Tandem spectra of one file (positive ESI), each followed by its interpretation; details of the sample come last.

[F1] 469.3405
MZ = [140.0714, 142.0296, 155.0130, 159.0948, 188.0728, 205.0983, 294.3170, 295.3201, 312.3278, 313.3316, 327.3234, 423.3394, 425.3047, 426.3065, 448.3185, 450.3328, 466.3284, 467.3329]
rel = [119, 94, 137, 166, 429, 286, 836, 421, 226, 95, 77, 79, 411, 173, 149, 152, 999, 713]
Ion formula C29H45N2O3+; adduct and structure open. Retention time: 439 s.

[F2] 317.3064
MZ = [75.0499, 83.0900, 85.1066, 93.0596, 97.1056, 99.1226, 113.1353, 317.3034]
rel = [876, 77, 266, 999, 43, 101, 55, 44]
Ion formula probably C19H41O3+. A better scan would help confirm this. Much of the strong signal is not assigned to this ion. Retention time: 444 s.

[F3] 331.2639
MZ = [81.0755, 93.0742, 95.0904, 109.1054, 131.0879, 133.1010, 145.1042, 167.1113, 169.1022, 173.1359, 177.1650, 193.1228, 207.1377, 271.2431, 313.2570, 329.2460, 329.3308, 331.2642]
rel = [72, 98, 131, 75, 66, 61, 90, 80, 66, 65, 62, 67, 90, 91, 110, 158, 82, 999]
Ion formula C22H35O2+; adduct and structure open. Retention time: 440 s.

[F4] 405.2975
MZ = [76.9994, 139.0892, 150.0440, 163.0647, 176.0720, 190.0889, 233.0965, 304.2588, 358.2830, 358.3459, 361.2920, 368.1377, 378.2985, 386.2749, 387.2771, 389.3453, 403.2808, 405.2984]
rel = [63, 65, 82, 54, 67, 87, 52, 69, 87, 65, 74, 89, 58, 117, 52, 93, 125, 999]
Ion formula C23H42NaO4+; adduct and structure open. This ion alone may not settle the call. Retention time: 439 s.

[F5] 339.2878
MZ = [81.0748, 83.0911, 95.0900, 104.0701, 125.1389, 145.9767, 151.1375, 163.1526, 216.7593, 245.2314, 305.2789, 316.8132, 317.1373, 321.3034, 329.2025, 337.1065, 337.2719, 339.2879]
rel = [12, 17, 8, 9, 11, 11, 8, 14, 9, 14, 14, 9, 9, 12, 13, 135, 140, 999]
Ion formula probably C21H39O3+. A better scan would help confirm this. Retention time: 443 s.

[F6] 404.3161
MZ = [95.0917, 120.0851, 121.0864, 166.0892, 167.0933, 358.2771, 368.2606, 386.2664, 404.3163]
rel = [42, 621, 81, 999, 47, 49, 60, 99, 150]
Ion formula C25H42NO3+; adduct and structure open. A better scan would help confirm this. Much of the strong signal is not assigned to this ion. Retention time: 445 s.

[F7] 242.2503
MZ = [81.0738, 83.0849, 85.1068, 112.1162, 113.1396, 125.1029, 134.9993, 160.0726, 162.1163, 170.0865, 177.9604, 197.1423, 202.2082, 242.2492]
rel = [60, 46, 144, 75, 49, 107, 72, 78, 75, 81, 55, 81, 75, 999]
Ion formula probably C15H32NO+. A better scan would help confirm this. Retention time: 444 s.

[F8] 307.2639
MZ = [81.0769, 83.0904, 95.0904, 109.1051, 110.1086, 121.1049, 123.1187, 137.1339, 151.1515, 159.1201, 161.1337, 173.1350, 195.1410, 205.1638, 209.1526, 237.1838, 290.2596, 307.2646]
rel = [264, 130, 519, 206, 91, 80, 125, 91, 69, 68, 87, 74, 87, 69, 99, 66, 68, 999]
Ion formula C20H35O2+; adduct and structure open. Retention time: 439 s.

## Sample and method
Organism or sample type: Homo sapiens
MS platform: impact
Study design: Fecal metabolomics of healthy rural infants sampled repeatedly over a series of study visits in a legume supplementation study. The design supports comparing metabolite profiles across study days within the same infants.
Sample: time: day 2; material: feces; method: C18 reverse phase, ESI positive, Maxis Impact HD; extract: ethanol-water (9:1); clinical group: healthy
Dataset: Malawi Legume Study
